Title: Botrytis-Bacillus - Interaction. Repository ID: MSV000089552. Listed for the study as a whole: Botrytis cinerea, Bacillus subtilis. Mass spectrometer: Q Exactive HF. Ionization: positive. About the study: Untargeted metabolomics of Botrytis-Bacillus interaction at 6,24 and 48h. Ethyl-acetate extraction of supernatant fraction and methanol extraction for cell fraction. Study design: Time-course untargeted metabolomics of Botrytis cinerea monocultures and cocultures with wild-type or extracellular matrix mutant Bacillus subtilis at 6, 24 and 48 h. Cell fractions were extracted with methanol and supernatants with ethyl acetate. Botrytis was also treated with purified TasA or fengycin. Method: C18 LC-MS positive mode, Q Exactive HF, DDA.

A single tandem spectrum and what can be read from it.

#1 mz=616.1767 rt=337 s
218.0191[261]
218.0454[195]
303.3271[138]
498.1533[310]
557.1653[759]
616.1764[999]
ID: Ranked ion formulas (unconfirmed): C24H36NNaO14P+, score 0.13.
